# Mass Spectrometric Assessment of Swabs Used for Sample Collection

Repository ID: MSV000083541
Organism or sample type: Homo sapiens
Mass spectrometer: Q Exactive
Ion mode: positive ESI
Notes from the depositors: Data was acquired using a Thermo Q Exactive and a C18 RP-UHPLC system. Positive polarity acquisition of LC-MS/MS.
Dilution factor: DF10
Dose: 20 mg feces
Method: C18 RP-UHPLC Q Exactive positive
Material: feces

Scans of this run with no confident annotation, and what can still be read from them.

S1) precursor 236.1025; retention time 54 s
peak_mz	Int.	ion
236.1034	100	C11H14N3O3+ precursor
218.0924	73	C11H12N3O2+
213.9225	28
166.0863	17	C9H12NO2+
120.0807	13	C8H10N+
150.0661	9	C7H8N3O+
55.9349	7
201.9236	7
169.9333	3
231.9335	3
115.0390	3
142.0498	3
172.9536	3
87.0442	3
203.9395	2
219.0976	2
190.0990	2
114.0550	2
84.9592	2
219.9346	2
154.9039	2
122.9870	2
Annotation: Tentative composition C11H14N3O3+.

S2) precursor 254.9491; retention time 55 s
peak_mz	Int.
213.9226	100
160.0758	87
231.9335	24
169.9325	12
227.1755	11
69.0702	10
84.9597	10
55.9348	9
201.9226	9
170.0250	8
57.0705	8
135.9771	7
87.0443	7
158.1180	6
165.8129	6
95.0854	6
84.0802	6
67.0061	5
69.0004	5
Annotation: Reads as inorganic or metal-containing ion. This scan alone may not settle the call.

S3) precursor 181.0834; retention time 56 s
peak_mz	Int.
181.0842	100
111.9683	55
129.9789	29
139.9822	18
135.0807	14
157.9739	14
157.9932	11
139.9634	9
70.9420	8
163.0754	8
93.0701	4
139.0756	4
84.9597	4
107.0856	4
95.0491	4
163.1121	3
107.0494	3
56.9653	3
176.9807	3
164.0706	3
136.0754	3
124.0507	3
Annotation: Tentative composition C8H14NaO3+. This spectrum alone may not be enough to confirm it. Some main peaks are unassigned, so the spectrum may be mixed.
